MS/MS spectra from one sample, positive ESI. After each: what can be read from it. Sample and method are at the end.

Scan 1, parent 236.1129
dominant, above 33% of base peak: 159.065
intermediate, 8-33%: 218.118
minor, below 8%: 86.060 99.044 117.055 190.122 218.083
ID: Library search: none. Formula: undetermined. Fragments with one fitting formula: 159.065 C7H11O4+. Retention time: 1.9 min.

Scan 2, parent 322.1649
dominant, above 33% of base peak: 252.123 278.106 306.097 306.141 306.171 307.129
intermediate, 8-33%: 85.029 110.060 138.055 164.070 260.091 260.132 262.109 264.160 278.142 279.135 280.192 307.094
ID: Likely metal adduct ion. Retention time: 1.9 min.

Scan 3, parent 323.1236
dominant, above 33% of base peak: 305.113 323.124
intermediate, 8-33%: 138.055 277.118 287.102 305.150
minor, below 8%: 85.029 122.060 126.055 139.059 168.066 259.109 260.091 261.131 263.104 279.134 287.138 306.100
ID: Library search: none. Formula: undetermined. Fragments with one fitting formula: 168.066 C8H10NO3+, 138.055 C7H8NO2+, 126.055 C6H8NO2+, 122.060 C7H8NO+, 85.029 C4H5O2+. Retention time: 1.9 min.

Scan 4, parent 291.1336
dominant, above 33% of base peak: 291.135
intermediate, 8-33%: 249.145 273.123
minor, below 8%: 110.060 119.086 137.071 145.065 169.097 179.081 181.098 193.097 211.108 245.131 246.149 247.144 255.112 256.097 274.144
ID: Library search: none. Formula: undetermined. Fragments with one fitting formula: 169.097 C8H13N2O2+, 119.086 C9H11+, 110.060 C6H8NO+. Retention time: 1.9 min.

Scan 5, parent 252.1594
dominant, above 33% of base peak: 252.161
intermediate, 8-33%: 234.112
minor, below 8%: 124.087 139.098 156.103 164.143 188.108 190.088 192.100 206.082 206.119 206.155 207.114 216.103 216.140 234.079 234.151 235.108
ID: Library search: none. Formula: undetermined. Fragments with one fitting formula: 164.143 C11H18N+. Retention time: 1.9 min.

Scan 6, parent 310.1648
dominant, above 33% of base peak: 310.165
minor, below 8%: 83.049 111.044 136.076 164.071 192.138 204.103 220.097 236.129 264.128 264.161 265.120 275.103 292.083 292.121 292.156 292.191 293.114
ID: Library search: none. Formula: undetermined. Fragments with one fitting formula: 136.076 C8H10NO+, 111.044 C6H7O2+, 83.049 C5H7O+. Retention time: 1.9 min.

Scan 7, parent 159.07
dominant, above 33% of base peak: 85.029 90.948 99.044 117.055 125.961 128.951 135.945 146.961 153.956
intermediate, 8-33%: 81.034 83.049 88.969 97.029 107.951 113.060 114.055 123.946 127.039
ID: Likely inorganic or metal-containing ion. A better scan would help confirm this. Retention time: 1.9 min.

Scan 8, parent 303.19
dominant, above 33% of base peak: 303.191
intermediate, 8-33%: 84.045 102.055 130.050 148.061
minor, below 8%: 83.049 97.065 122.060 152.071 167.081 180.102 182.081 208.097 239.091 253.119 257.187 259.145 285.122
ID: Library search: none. Formula: undetermined. Fragments with one fitting formula: 148.061 C5H10NO4+, 130.050 C5H8NO3+, 102.055 C4H8NO2+, 97.065 C6H9O+, 84.045 C4H6NO+, 83.049 C5H7O+. Retention time: 1.9 min.

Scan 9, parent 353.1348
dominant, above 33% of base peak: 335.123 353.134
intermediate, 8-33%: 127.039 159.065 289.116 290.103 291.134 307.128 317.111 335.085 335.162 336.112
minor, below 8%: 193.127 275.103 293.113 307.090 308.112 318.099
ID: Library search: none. Formula: undetermined. Fragments with one fitting formula: 159.065 C7H11O4+, 127.039 C6H7O3+. Retention time: 1.9 min.

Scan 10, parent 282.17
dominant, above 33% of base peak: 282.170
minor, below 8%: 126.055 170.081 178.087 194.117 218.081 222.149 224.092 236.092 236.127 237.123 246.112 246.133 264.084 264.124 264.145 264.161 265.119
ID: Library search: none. Formula: undetermined. Fragments with one fitting formula: 170.081 C8H12NO3+, 126.055 C6H8NO2+. Retention time: 1.9 min.

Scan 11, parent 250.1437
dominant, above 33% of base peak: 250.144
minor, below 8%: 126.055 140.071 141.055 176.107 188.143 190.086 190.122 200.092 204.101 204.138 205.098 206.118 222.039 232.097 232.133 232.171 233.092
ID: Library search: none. Formula: undetermined. Fragments with one fitting formula: 141.055 C7H9O3+, 140.071 C7H10NO2+, 126.055 C6H8NO2+. Retention time: 1.9 min.

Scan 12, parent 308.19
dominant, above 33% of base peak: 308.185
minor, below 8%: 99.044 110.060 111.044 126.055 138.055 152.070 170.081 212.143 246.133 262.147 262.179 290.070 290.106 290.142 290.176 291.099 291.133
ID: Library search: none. Formula: undetermined. Fragments with one fitting formula: 99.044 C5H7O2+. Retention time: 2.0 min.

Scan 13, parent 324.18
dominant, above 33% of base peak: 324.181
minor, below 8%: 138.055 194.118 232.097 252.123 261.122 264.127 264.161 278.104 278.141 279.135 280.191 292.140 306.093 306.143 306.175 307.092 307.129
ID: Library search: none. Formula: undetermined. Fragments with one fitting formula: 138.055 C7H8NO2+. Retention time: 2.0 min.

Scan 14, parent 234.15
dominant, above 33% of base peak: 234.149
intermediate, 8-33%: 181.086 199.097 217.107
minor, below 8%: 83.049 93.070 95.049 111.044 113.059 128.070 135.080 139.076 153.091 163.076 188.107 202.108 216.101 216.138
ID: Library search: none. Formula: undetermined. Fragments with one fitting formula: 139.076 C8H11O2+, 135.080 C9H11O+, 111.044 C6H7O2+, 95.049 C6H7O+, 93.070 C7H9+, 83.049 C5H7O+. Retention time: 2.0 min.

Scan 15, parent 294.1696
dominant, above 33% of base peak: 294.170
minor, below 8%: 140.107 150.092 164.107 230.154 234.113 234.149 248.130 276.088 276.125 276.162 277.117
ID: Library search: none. Formula: undetermined. Fragments with one fitting formula: 164.107 C10H14NO+, 150.092 C9H12NO+, 140.107 C8H14NO+. Retention time: 2.0 min.

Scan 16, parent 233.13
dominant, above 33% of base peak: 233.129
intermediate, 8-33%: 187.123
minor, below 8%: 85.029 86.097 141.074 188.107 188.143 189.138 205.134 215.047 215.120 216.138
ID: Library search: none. Formula: undetermined. Fragments with one fitting formula: 86.097 C5H12N+, 85.029 C4H5O2+. Retention time: 2.0 min.

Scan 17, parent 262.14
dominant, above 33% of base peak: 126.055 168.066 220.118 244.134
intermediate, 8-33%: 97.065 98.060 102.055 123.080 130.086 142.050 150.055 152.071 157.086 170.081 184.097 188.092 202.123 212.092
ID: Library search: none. Formula: undetermined. Fragments with one fitting formula: 170.081 C8H12NO3+, 168.066 C8H10NO3+, 157.086 C8H13O3+, 152.071 C8H10NO2+, 142.050 C6H8NO3+, 130.086 C6H12NO2+, 126.055 C6H8NO2+, 123.080 C8H11O+, 102.055 C4H8NO2+, 98.060 C5H8NO+, 97.065 C6H9O+. Retention time: 2.0 min.

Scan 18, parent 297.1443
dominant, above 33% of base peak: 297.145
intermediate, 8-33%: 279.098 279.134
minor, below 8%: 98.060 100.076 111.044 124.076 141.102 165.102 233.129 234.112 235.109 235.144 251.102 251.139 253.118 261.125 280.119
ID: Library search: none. Formula: undetermined. Fragments with one fitting formula: 165.102 C9H13N2O+, 141.102 C7H13N2O+, 124.076 C7H10NO+, 111.044 C6H7O2+, 100.076 C5H10NO+, 98.060 C5H8NO+. Retention time: 2.0 min.

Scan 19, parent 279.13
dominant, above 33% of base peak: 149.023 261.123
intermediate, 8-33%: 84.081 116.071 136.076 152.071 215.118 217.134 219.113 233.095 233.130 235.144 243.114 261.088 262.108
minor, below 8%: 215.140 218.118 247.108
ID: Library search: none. Formula: undetermined. Fragments with one fitting formula: 152.071 C8H10NO2+, 136.076 C8H10NO+, 116.071 C5H10NO2+, 84.081 C5H10N+. Retention time: 2.1 min.

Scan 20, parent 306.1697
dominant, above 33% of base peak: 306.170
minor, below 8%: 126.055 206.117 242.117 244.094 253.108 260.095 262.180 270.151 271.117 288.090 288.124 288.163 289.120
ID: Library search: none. Formula: undetermined. Fragments with one fitting formula: 126.055 C6H8NO2+. Retention time: 2.1 min.

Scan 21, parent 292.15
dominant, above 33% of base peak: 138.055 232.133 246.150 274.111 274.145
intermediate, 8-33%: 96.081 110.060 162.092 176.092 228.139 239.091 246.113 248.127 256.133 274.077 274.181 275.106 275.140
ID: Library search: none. Formula: undetermined. Fragments with one fitting formula: 138.055 C7H8NO2+, 110.060 C6H8NO+, 96.081 C6H10N+. Retention time: 2.1 min.

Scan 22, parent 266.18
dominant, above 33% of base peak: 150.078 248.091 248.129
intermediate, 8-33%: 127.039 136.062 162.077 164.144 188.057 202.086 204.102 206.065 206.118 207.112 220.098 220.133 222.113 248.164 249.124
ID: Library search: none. Formula: undetermined. Retention time: 2.1 min.

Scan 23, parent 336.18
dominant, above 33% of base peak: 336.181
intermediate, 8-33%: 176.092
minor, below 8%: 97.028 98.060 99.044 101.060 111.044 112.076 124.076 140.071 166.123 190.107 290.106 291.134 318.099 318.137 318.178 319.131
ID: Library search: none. Formula: undetermined. Fragments with one fitting formula: 166.123 C10H16NO+, 140.071 C7H10NO2+, 112.076 C6H10NO+, 101.060 C5H9O2+, 97.028 C5H5O2+. Retention time: 2.2 min.

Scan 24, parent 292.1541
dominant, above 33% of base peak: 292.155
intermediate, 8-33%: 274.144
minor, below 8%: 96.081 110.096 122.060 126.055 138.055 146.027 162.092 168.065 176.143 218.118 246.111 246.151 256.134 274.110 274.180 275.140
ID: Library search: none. Formula: undetermined. Fragments with one fitting formula: 168.065 C8H10NO3+, 138.055 C7H8NO2+, 126.055 C6H8NO2+, 122.060 C7H8NO+, 110.096 C7H12N+, 96.081 C6H10N+. Retention time: 2.2 min.

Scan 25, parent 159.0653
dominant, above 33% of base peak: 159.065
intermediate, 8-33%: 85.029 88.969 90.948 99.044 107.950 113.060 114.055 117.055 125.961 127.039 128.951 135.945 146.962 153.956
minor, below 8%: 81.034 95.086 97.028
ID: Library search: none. Formula: undetermined. Fragments with one fitting formula: 127.039 C6H7O3+, 117.055 C5H9O3+, 114.055 C5H8NO2+, 113.060 C6H9O2+, 99.044 C5H7O2+, 97.028 C5H5O2+, 85.029 C4H5O2+, 81.034 C5H5O+. Retention time: 2.2 min.

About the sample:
Source given for the study: environmental samples
MS platform: Q Exactive
Material: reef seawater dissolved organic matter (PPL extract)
Extract: solid-phase extraction (PPL)
Setting: coral reef, Moorea
Dataset: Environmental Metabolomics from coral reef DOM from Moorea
